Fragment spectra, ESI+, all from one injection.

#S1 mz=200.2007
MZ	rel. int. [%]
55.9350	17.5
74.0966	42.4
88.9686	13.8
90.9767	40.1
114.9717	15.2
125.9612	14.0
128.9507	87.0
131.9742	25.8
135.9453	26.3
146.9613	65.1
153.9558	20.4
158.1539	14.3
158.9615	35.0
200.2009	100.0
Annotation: Likely formula C12H25NO ([M+H]+, ion C12H26NO+). Some main peaks are unassigned, so the spectrum may be mixed. Retention 6.0 min.

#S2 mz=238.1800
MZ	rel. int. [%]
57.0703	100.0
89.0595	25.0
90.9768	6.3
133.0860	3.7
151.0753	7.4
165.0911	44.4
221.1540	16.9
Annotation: Tentatively 2,6-Di-tert-butyl-1,4-benzoquinone, CC(C)(C)C1=CC(=O)C=C(C(C)(C)C)C1=O (C14H20O2, [M+NH4]+). Confidence 0.62. Retention 6.0 min.
Annotated peaks: 57.0703 C4H9+ (C10H15NO2 lost) | 151.0753 C9H11O2+ (C5H13N lost) | 165.0911 C10H13O2+ (C4H11N lost) | 221.1540 C14H21O2+ (NH3 lost)
Possible structures for C14H20O2 [M+NH4]+ (probability): 62% 2,6-Di-tert-butyl-1,4-benzoquinone, CC(C)(C)C1=CC(=O)C=C(C(C)(C)C)C1=O | 12% CC(C)(C)C1=CC(=O)C(C(C)(C)C)=CC1=O | 26% not listed

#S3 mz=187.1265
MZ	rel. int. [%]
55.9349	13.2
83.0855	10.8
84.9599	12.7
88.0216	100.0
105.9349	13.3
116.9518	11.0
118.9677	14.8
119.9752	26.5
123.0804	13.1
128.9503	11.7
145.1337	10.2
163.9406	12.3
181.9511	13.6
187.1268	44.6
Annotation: Ion formula probably C9H19N2S+. The call may need more than this one scan. Retention 5.8 min.

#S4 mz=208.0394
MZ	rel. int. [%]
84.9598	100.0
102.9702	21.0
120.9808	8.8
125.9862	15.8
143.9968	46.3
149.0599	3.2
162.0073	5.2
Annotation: Probably not a sample metabolite as such: calcium adduct ion, CaC7H10N3O2+. Confidence 0.80. Retention 5.8 min.

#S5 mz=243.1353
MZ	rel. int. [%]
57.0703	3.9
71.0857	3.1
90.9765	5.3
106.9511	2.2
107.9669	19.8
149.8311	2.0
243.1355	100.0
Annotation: The ion is C14H20NaO2+. Another ion of the same compound would help confirm this. Retention 6.0 min.

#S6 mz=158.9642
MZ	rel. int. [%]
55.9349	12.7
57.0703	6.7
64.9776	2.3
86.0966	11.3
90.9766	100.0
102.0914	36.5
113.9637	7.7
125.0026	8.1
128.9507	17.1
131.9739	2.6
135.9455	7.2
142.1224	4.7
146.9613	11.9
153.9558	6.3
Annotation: Reads as inorganic or metal-containing ion. A better scan would help confirm this. Confidence 0.78. Retention 6.1 min.

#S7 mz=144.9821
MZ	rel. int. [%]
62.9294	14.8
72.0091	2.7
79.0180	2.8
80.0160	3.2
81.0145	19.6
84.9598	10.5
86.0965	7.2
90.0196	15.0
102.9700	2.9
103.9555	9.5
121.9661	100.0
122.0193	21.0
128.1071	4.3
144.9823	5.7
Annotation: Reads as inorganic or metal-containing ion. A better scan would help confirm this. Confidence 0.78. Retention 6.0 min.

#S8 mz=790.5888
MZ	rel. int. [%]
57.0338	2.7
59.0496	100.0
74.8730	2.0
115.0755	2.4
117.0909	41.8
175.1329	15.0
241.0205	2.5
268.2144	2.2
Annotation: [M+NH4]+ of C39H80O14, probably CC(O)COC(C)COC(C)COC(C)COC(C)COC(C)COC(C)COC(C)COC(C)COC(C)COC(C)COC(C)COC(C)CO. Class: Organooxygen compounds. Confidence 0.77. Retention 6.1 min.
Annotated peaks: 59.0496 C3H7O+ | 117.0909 C6H13O2+ | 175.1329 C9H19O3+
Possible structures for C39H80O14 [M+NH4]+ (probability): 77% CC(O)COC(C)COC(C)COC(C)COC(C)COC(C)COC(C)COC(C)COC(C)COC(C)COC(C)COC(C)COC(C)CO | 23% not listed

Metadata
Instrument: Q Exactive
Run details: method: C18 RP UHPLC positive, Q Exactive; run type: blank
Study: Neurogerm Core buffer-stored samples.
